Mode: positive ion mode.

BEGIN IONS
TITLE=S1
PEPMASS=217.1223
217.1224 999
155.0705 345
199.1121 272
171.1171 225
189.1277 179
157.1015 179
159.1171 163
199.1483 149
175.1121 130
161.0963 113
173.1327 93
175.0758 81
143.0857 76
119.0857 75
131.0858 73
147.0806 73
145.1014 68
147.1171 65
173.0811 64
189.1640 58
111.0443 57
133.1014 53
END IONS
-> Ion formula C14H17O2+; adduct and structure open. RT = 16.7 min.
Peak assignments: 217.1224 C14H17O2+ (precursor); 199.1121 C14H15O+ loss of H2O; 189.1277 C13H17O+ loss of CO; 175.1121 C12H15O+ loss of C2H2O; 175.0758 C11H11O2+ loss of C3H6; 173.1327 C13H17+ loss of CO2; 171.1171 C13H15+ loss of CH2O2; 161.0963 C11H13O+ loss of C3H4O; 159.1171 C12H15+ loss of C2H2O2; 157.1015 C12H13+ loss of C2H4O2; 147.1171 C11H15+ loss of C3H2O2; 147.0806 C10H11O+ loss of C4H6O; 145.1014 C11H13+ loss of C3H4O2; 143.0857 C11H11+ loss of C3H6O2; 133.1014 C10H13+ loss of C4H4O2; 131.0858 C10H11+ loss of C4H6O2; 119.0857 C9H11+ loss of C5H6O2; 111.0443 C6H7O2+

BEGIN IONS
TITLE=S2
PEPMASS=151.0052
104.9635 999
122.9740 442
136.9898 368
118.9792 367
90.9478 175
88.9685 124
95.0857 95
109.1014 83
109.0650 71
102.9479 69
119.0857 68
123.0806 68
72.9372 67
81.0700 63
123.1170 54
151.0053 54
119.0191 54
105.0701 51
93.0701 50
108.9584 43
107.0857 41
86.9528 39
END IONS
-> Reads as inorganic or metal-containing ion. RT = 16.7 min

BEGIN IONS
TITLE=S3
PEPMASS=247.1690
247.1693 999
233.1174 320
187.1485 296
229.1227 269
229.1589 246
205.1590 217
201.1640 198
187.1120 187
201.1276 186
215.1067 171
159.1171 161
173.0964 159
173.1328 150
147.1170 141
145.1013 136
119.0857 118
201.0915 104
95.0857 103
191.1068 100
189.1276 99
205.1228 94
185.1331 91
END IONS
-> Ion formula C16H23O2+; adduct and structure open. RT = 16.8 min.
Peak assignments: 247.1693 C16H23O2+ (precursor); 229.1589 C16H21O+ loss of H2O; 205.1590 C14H21O+ loss of C2H2O; 205.1228 C13H17O2+ loss of C3H6; 201.1640 C15H21+ loss of CH2O2; 201.1276 C14H17O+ loss of C2H6O; 191.1068 C12H15O2+ loss of C4H8; 189.1276 C13H17O+ loss of C3H6O; 187.1485 C14H19+ loss of C2H4O2; 187.1120 C13H15O+ loss of C3H8O; 185.1331 C14H17+ loss of C2H6O2; 173.1328 C13H17+ loss of C3H6O2; 173.0964 C12H13O+ loss of C4H10O; 159.1171 C12H15+ loss of C4H8O2; 147.1170 C11H15+; 145.1013 C11H13+; 119.0857 C9H11+; 95.0857 C7H11+

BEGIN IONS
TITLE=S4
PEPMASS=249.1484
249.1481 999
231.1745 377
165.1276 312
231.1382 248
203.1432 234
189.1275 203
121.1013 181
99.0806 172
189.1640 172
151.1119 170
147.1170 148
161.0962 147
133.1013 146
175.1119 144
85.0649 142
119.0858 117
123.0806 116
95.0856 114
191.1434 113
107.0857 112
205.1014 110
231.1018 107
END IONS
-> Likely formula C15H20O3 ([M+H]+, ion C15H21O3+). RT = 16.6 min.
Peak assignments: 249.1481 C15H21O3+ (precursor); 231.1382 C15H19O2+ loss of H2O; 203.1432 C14H19O+ loss of CH2O2; 191.1434 C13H19O+ loss of C2H2O2; 189.1275 C13H17O+ loss of C2H4O2; 175.1119 C12H15O+ loss of C3H6O2; 165.1276 C11H17O+ loss of C4H4O2; 161.0962 C11H13O+ loss of C4H8O2; 151.1119 C10H15O+ loss of C5H6O2; 147.1170 C11H15+; 133.1013 C10H13+; 123.0806 C8H11O+; 121.1013 C9H13+; 119.0858 C9H11+; 107.0857 C8H11+; 99.0806 C6H11O+; 95.0856 C7H11+; 85.0649 C5H9O+

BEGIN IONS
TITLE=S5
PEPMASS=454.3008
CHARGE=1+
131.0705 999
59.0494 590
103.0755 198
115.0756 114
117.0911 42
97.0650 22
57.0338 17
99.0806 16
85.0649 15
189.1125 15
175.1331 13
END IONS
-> Tentative composition C21H44NO9+. RT = 16.5 min.
Peak assignments: 131.0705 C6H11O3+; 117.0911 C6H13O2+; 115.0756 C6H11O2+; 103.0755 C5H11O2+; 59.0494 C3H7O+

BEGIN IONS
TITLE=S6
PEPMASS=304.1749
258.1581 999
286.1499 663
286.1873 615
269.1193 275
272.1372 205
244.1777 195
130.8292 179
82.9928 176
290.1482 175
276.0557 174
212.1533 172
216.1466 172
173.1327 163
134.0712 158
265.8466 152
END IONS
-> Tentative composition C14H26NO6+. This scan alone may not settle the call. RT = 16.7 min

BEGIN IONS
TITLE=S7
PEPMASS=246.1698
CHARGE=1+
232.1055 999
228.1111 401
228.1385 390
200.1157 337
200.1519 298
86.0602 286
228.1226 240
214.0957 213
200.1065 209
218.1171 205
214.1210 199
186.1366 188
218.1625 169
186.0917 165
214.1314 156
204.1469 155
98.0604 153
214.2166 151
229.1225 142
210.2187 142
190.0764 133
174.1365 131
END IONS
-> Tentative composition C12H24NO4+. RT = 16.6 min

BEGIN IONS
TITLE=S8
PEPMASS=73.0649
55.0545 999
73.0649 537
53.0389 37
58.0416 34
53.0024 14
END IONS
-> Likely formula C4H8O ([M+H]+, ion C4H9O+). RT = 16.7 min.
Possible structures for C4H8O [M+H]+ (probability): Butanone, CCC(C)=O, p=0.47; 2-methylpropanal, CC(C)C=O, p=0.11; something else, p=0.42
Peak assignments: 73.0649 C4H9O+ (precursor); 55.0545 C4H7+ loss of H2O

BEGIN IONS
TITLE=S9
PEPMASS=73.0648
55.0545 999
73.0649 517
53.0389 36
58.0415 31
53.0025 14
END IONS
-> Likely formula C4H8O ([M+H]+, ion C4H9O+). RT = 16.6 min.
Possible structures for C4H8O [M+H]+ (probability): Butanone, CCC(C)=O, p=0.47; 2-methylpropanal, CC(C)C=O, p=0.11; something else, p=0.42
Peak assignments: 73.0649 C4H9O+ (precursor); 55.0545 C4H7+ loss of H2O

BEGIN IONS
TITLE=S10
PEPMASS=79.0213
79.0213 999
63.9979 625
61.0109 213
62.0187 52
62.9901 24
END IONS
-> Best structure, with high confidence: Dimethyl sulfoxide, C[S+](C)[O-] (C2H6OS, [M+H]+). RT = 16.7 min.
Possible structures for C2H6OS [M+H]+ (probability): Dimethyl sulfoxide, C[S+](C)[O-], p=0.90; something else, p=0.10
Peak assignments: 79.0213 C2H7OS+ (precursor); 61.0109 C2H5S+ loss of H2O

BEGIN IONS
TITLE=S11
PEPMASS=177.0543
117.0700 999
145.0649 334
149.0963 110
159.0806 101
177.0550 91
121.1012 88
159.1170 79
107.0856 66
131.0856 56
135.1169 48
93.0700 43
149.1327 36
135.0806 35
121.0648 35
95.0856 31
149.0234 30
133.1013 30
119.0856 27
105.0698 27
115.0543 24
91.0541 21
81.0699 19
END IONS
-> Tentative composition C10H9O3+. RT = 16.6 min.
Peak assignments: 177.0550 C10H9O3+ (precursor); 93.0700 C7H9+ loss of C3O3

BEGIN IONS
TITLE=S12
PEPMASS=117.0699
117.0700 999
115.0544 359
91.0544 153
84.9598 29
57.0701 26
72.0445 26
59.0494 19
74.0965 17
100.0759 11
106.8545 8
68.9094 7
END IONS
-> Ion formula C9H9+; adduct and structure open. RT = 16.6 min

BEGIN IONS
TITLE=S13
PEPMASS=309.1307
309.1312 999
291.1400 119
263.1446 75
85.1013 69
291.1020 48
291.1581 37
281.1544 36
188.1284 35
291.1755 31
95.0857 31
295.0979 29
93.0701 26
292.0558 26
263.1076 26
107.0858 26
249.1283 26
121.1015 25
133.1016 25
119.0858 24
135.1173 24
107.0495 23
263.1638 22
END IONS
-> Tentative composition C14H22NaO6+. The call may need more than this one scan. RT = 16.8 min

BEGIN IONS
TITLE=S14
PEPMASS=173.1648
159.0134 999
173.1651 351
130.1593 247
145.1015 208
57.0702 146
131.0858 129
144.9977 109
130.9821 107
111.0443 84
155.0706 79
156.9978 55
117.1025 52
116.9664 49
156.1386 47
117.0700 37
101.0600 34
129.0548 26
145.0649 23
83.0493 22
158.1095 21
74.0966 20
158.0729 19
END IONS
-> Likely formula C9H20N2O ([M+H]+, ion C9H21N2O+). RT = 16.7 min

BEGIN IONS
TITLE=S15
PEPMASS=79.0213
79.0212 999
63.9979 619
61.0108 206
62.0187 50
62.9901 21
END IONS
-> Best structure, with high confidence: Dimethyl sulfoxide, C[S+](C)[O-] (C2H6OS, [M+H]+). RT = 16.5 min.
Possible structures for C2H6OS [M+H]+ (probability): Dimethyl sulfoxide, C[S+](C)[O-], p=0.90; something else, p=0.10
Peak assignments: 79.0212 C2H7OS+ (precursor); 61.0108 C2H5S+ loss of H2O

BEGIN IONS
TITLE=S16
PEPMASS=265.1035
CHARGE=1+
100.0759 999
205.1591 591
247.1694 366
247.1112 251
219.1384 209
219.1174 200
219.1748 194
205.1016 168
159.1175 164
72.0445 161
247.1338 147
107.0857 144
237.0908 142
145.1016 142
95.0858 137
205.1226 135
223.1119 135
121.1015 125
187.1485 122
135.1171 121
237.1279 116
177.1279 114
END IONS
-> Small ions: 135.1171 C10H15+, 121.1015 C9H13+, 107.0857 C8H11+, 100.0759 C5H10NO+, 95.0858 C7H11+, 72.0445 C3H6NO+. RT = 16.8 min

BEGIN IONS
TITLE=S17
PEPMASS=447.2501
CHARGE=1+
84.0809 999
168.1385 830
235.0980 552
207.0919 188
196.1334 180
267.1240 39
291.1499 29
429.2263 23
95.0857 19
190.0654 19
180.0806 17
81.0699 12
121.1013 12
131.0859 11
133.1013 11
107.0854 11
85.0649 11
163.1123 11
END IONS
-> Likely CCCCC(=O)NC1(C(=O)NCc2ccc(-c3ccccc3-c3nn[nH]n3)cc2)CCCC1 (C25H30N6O2, [M+H]+). RT = 16.5 min.
Possible structures for C25H30N6O2 [M+H]+ (probability): CCCCC(=O)NC1(C(=O)NCc2ccc(-c3ccccc3-c3nn[nH]n3)cc2)CCCC1, p=0.76; something else, p=0.24
Peak assignments: 235.0980 C14H11N4+ from *Cc1ccc(-c2ccccc2-c2nn[nH]n2)cc1; 207.0919 C14H11N2+; 196.1334 C11H18NO2+ from *C(=O)C1(NC(=O)CCCC)CCCC1; 168.1385 C10H18NO+ from *C1(NC(=O)CCCC)CCCC1; 84.0809 C5H10N+

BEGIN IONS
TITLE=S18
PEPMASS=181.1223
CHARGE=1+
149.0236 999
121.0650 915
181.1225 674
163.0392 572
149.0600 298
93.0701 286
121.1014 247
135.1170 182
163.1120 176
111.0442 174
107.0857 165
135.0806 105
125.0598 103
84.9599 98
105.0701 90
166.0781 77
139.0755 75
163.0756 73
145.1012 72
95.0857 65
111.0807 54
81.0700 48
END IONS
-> Ion formula C11H17O2+; adduct and structure open. RT = 16.8 min.
Peak assignments: 181.1225 C11H17O2+ (precursor); 163.1120 C11H15O+ loss of H2O; 145.1012 C11H13+ loss of 2 H2O; 139.0755 C8H11O2+ loss of C3H6; 135.1170 C10H15+ loss of CH2O2; 135.0806 C9H11O+ loss of C2H6O; 125.0598 C7H9O2+ loss of C4H8; 121.1014 C9H13+ loss of C2H4O2; 121.0650 C8H9O+ loss of C3H8O; 111.0807 C7H11O+ loss of C4H6O; 111.0442 C6H7O2+ loss of C5H10; 107.0857 C8H11+ loss of C3H6O2; 105.0701 C8H9+ loss of C3H8O2; 95.0857 C7H11+ loss of C4H6O2; 93.0701 C7H9+ loss of C4H8O2; 81.0700 C6H9+

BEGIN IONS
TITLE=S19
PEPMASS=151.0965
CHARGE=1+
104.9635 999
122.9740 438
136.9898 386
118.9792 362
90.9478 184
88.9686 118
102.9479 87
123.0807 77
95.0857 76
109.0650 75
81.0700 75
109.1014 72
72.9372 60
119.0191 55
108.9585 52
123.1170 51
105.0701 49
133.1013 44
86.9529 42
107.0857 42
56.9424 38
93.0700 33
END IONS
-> Likely formula C6H14O4 ([M+H]+, ion C6H15O4+). Much of the strong signal is not assigned to this ion. RT = 16.5 min

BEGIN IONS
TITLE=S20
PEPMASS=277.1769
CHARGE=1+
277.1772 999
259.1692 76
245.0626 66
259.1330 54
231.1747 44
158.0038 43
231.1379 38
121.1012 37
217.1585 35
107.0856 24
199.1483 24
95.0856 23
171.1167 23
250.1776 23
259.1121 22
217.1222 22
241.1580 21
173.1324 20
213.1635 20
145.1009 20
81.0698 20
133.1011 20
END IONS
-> Small ions: 121.1012 C9H13+, 107.0856 C8H11+, 95.0856 C7H11+, 81.0698 C6H9+. RT = 16.8 min

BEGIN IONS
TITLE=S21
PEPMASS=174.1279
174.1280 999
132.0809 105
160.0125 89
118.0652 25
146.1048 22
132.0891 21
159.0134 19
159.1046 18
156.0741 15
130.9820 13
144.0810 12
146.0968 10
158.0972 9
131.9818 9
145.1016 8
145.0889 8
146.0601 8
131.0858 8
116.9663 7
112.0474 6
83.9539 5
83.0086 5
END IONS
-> Likely formula C12H15N ([M+H]+, ion C12H16N+). RT = 16.6 min

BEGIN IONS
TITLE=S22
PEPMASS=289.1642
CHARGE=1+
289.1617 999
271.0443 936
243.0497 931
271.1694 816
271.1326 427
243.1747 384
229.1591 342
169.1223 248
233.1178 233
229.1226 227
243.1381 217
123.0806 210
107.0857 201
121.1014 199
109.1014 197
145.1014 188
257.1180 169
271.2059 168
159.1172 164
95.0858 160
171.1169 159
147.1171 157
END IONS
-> Tentative composition C14H25O6+. Another ion of the same compound would help confirm this. RT = 16.7 min

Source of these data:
Mass spectrometer: Q Exactive HF
Method: LC-HRMS Q Exactive HF, positive mode
Material: river surface water
Setting: river, Luxembourg monitoring
Extract: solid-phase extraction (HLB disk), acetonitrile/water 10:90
Data set: Occurrence and Distribution of Pharmaceuticals and their Transformation Products in Luxembourgish Surface
